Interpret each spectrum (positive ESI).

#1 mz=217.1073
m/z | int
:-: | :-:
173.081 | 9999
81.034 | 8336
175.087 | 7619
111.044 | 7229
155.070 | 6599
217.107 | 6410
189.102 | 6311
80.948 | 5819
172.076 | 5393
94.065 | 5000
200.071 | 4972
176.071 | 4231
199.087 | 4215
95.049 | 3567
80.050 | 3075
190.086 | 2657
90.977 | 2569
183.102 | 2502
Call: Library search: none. No formula scored well. Fragments with one fitting formula: 173.081 C8H13O4+, 155.070 C8H11O3+, 111.044 C6H7O2+, 95.049 C6H7O+, 94.065 C6H8N+, 81.034 C5H5O+, 80.050 C5H6N+. Eluted at 2.1 min.

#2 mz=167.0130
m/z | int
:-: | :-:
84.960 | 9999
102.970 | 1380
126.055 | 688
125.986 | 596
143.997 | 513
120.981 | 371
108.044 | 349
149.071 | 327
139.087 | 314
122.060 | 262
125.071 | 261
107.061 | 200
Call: Likely calcium adduct ion: CaC5H7N2O2+. Confidence 0.65. Eluted at 2.5 min.

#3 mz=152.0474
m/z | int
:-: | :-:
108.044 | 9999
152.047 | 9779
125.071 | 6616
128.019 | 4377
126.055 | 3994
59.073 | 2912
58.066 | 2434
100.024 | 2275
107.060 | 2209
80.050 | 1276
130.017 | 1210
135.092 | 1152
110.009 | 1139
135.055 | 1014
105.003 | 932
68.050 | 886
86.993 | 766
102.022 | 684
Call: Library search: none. No formula scored well. Fragments with one fitting formula: 108.044 C6H6NO+, 80.050 C5H6N+, 68.050 C4H6N+, 58.066 C3H8N+. Eluted at 2.1 min.

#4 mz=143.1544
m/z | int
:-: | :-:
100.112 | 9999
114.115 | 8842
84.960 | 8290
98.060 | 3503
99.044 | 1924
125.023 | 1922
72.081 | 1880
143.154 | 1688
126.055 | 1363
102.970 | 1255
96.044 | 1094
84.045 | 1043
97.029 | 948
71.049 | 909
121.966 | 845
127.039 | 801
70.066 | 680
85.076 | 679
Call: Ion C8H19N2+, likely [M+H]+ of C8H18N2; structure open. Confidence 0.81. Eluted at 2.6 min.
Fragment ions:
143.154 = precursor
100.112 = C6H14N+ (loss of C2H5N)
85.076 = C4H9N2+ (loss of C4H10)
72.081 = C4H10N+ (loss of C4H9N)
70.066 = C4H8N+ (loss of C4H11N)

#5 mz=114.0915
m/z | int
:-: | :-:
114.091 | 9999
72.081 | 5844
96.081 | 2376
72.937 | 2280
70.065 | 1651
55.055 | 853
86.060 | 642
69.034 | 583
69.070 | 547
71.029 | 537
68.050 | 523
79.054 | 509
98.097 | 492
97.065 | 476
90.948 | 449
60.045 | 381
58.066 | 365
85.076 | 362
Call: Ion C6H12NO+, likely [M+H]+ of C6H11NO; structure open. Confidence 0.85. Eluted at 2.5 min.
Chance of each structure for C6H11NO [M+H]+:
3-iminohexan-2-one, CCCC(=N)C(C)=O: 8%
2-Acetylpyrrolidine, CC(=O)C1CCCN1: 5%
5-iminohexan-2-one, CC(=N)CCC(C)=O: 3%
other: 84%
Fragment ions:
114.091 = precursor
97.065 = C6H9O+ (loss of NH3)
96.081 = C6H10N+ (loss of H2O)
86.060 = C4H8NO+ (loss of C2H4)
79.054 = C6H7+ (loss of H2O + NH3)
72.081 = C4H10N+ (loss of C2H2O)
70.065 = C4H8N+ (loss of C2H4O)
69.070 = C5H9+ (loss of CH3NO)
69.034 = C4H5O+ (loss of C2H7N)
68.050 = C4H6N+ (loss of C2H6O)
60.045 = C2H6NO+ (loss of C4H6)
58.066 = C3H8N+ (loss of C3H4O)
55.055 = C4H7+ (loss of C2H5NO)

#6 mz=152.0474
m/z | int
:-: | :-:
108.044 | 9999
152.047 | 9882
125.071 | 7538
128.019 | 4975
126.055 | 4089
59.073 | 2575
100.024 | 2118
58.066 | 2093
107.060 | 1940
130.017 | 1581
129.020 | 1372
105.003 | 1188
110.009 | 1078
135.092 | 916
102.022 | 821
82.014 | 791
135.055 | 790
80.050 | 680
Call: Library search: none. No formula scored well. Fragments with one fitting formula: 108.044 C6H6NO+, 80.050 C5H6N+, 58.066 C3H8N+. Eluted at 2.5 min.

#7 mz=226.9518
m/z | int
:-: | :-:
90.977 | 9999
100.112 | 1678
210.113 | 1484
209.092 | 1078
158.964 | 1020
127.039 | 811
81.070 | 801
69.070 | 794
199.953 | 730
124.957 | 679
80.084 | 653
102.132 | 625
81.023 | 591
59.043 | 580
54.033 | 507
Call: Likely salt cluster ion: C3H3O6Na4+. Confidence 0.97. Eluted at 1.9 min.

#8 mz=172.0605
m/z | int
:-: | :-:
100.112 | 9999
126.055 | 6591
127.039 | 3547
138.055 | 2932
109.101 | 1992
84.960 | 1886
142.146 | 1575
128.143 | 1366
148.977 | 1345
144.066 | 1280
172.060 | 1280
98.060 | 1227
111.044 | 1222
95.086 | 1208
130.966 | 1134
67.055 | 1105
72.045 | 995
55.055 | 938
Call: Composition C7H10NO4+; not identified further. This scan alone may not settle the call. Eluted at 2.1 min.

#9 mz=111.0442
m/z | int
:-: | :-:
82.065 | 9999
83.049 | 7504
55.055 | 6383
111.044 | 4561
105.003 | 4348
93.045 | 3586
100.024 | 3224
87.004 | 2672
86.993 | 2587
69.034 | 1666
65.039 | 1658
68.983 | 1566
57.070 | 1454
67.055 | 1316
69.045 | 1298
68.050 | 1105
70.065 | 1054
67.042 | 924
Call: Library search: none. No formula scored well. Mass differences fit CO to 83.049, C2H2O to 69.034, CO2 to 67.055, CH2O2 to 65.039. Fragments with one fitting formula: 83.049 C5H7O+, 69.045 C3H5N2+, 69.034 C4H5O+, 67.055 C5H7+, 65.039 C5H5+. Eluted at 2.3 min.

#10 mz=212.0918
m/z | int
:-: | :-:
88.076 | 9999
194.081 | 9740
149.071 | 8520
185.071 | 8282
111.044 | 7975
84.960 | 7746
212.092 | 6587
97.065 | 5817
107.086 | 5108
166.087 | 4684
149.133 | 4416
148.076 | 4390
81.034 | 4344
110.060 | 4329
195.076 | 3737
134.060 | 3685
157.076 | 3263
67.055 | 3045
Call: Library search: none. No formula scored well. Mass differences fit H2O to 194.081, CH2O2 to 166.087, CH2O2 + H2O to 148.076. Fragments with one fitting formula: 166.087 C9H12NO2+, 157.076 C10H9N2+, 134.060 C8H8NO+, 111.044 C6H7O2+, 110.060 C6H8NO+, 107.086 C8H11+, 97.065 C6H9O+, 88.076 C4H10NO+, 81.034 C5H5O+, 67.055 C5H7+. Eluted at 1.9 min.

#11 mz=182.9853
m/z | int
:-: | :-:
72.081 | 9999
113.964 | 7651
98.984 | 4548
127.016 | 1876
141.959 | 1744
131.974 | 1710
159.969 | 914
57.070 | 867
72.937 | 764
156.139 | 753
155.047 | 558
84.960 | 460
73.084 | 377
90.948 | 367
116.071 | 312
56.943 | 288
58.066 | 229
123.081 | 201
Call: Likely iron adduct ion: FeC5H7N2O2+. Confidence 0.82. Eluted at 2.6 min.

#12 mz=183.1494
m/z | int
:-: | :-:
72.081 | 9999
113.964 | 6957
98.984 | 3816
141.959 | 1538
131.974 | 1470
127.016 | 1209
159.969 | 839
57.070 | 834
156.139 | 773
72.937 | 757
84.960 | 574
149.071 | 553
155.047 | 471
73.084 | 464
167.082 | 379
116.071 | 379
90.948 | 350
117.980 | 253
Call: Ion C10H19N2O+, likely [M+H]+ of C10H18N2O; structure open. Some main peaks are unassigned, so the spectrum may be mixed. Eluted at 2.6 min.

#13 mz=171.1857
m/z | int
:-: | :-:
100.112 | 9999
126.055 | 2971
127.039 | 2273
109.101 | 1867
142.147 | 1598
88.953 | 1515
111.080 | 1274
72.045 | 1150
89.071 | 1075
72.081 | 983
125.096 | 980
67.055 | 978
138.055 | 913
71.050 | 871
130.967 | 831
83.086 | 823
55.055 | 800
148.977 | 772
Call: Ion C10H23N2+, likely [M+H]+ of C10H22N2; structure open. Eluted at 2.4 min.

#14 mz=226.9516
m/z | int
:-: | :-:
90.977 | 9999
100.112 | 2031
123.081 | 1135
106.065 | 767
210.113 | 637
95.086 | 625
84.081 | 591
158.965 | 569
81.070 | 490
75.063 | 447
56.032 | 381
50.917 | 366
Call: Likely salt cluster ion: C3H3O6Na4+. Confidence 0.97. Eluted at 2.5 min.

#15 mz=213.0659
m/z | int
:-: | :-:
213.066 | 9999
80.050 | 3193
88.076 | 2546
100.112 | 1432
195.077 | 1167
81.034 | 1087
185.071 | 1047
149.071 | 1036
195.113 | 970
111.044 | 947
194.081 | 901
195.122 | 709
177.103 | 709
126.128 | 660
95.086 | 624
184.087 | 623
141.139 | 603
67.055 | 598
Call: Ion C12H9N2O2+, likely [M+H]+ of C12H8N2O2; structure open. Eluted at 2.5 min.

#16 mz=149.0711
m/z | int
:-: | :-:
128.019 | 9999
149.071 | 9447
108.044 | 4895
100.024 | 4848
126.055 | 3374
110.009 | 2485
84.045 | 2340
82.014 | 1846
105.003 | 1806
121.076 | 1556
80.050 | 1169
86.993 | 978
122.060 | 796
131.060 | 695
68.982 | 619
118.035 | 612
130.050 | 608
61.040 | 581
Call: Composition C8H9N2O+; not identified further. This ion alone may not settle the call. Some main peaks are unassigned, so the spectrum may be mixed. Eluted at 2.0 min.

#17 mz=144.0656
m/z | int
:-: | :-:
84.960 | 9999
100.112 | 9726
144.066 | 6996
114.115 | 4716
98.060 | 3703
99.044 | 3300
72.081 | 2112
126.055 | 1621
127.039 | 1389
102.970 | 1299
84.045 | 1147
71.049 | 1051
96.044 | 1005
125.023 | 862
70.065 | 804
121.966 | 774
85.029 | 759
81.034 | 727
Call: Composition C6H10NO3+; not identified further. Some main peaks are unassigned, so the spectrum may be mixed. Eluted at 2.6 min.

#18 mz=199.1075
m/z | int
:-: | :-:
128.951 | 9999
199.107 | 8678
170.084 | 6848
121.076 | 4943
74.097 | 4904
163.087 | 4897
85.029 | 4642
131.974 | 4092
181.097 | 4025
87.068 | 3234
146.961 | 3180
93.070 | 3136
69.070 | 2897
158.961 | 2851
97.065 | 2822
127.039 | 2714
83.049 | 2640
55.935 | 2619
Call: Tentative composition C9H15N2O3+. This scan alone may not settle the call. Confidence 0.84. Eluted at 2.3 min.
Chance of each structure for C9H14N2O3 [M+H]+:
Metharbital, CCC1(CC)C(=O)NC(=O)N(C)C1=O: 24%
other: 76%
Fragment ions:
199.107 = precursor
181.097 = C9H13N2O2+ (loss of H2O)
163.087 = C9H11N2O+ (loss of 2 H2O)
127.039 = C6H7O3+ (loss of C3H8N2)
121.076 = C7H9N2+ (loss of C2H6O3)
97.065 = C6H9O+
93.070 = C7H9+
85.029 = C4H5O2+
83.049 = C5H7O+
74.097 = C4H12N+
69.070 = C5H9+

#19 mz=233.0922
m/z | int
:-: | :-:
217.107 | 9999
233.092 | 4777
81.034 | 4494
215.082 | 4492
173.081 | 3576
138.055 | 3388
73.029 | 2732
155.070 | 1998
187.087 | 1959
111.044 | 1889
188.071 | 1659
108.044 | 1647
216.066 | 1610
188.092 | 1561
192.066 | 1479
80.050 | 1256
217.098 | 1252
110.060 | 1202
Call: Composition C12H13N2O3+; not identified further. Confidence 0.97. Eluted at 1.9 min.
Fragment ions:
233.092 = precursor
216.066 = C12H10NO3+ (loss of NH3)
215.082 = C12H11N2O2+ (loss of H2O)
192.066 = C10H10NO3+ (loss of C2H3N)
188.071 = C11H10NO2+ (loss of CH3NO)
187.087 = C11H11N2O+ (loss of CH2O2)
155.070 = C8H11O3+ (loss of C4H2N2)
138.055 = C7H8NO2+ (loss of C5H5NO)
111.044 = C6H7O2+
110.060 = C6H8NO+
108.044 = C6H6NO+
81.034 = C5H5O+
80.050 = C5H6N+
73.029 = C3H5O2+

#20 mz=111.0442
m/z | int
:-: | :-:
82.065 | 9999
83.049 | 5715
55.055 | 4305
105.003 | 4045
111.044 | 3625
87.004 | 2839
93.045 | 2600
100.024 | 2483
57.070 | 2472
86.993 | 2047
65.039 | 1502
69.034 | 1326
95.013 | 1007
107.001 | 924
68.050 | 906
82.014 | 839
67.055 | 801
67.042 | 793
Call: Ion C6H7O2+, likely [M+H]+ of C6H6O2; structure open. Eluted at 1.9 min.

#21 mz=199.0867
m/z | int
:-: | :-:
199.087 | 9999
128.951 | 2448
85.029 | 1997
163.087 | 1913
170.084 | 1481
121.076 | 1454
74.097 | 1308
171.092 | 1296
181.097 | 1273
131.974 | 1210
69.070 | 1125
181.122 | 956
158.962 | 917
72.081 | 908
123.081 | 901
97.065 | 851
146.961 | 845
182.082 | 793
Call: Tentative composition C12H11N2O+. This scan alone may not settle the call. Eluted at 2.4 min.

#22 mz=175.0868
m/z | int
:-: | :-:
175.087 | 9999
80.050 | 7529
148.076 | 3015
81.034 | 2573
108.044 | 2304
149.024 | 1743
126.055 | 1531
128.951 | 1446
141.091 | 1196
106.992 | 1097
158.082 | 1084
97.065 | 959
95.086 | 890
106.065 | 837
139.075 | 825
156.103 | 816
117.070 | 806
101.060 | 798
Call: Tentative composition C10H11N2O+. Confidence 0.81. Eluted at 2.3 min.
Fragment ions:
175.087 = precursor
148.076 = C9H10NO+ (loss of HCN)
117.070 = C9H9+ (loss of CH2N2O)
108.044 = C6H6NO+ (loss of C4H5N)
106.065 = C7H8N+ (loss of C3H3NO)
97.065 = C6H9O+ (loss of C4H2N2)
81.034 = C5H5O+ (loss of C5H6N2)
80.050 = C5H6N+ (loss of C5H5NO)

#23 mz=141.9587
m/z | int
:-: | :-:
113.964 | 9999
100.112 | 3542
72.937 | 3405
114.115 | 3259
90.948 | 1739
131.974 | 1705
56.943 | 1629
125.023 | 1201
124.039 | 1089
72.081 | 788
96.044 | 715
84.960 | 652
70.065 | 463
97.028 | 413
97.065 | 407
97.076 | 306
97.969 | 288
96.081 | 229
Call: Reads as inorganic or metal-containing ion. Confidence 0.80. Eluted at 2.4 min.

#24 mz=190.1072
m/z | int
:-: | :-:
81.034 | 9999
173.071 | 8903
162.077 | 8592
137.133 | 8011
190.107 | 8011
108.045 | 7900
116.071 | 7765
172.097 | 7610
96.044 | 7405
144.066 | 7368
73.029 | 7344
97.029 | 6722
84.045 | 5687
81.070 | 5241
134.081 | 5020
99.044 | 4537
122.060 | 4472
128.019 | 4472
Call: Tentative composition C8H16NO4+. Confidence 0.82. Eluted at 2.5 min.
Fragment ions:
190.107 = precursor
172.097 = C8H14NO3+ (loss of H2O)
162.077 = C6H12NO4+ (loss of C2H4)
144.066 = C6H10NO3+ (loss of C2H6O)
134.081 = C5H12NO3+ (loss of C3H4O)
122.060 = C7H8NO+ (loss of CH8O3)
116.071 = C5H10NO2+ (loss of C3H6O2)
108.045 = C6H6NO+ (loss of C2H10O3)
99.044 = C5H7O2+ (loss of C3H9NO2)
97.029 = C5H5O2+ (loss of C3H11NO2)
96.044 = C5H6NO+ (loss of C3H10O3)
84.045 = C4H6NO+
81.070 = C6H9+
81.034 = C5H5O+
73.029 = C3H5O2+

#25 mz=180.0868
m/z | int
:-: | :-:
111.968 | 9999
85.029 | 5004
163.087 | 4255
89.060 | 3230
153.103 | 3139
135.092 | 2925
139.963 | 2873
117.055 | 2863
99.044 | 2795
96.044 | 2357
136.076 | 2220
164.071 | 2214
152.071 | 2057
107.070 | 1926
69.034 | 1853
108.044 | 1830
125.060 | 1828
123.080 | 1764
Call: Tentative composition C6H14NO5+. Some main peaks are unassigned, so the spectrum may be mixed. Eluted at 2.2 min.

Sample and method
Organism or sample type: Homo sapiens
Mass spectrometer: Q Exactive
Run details: material: human milk
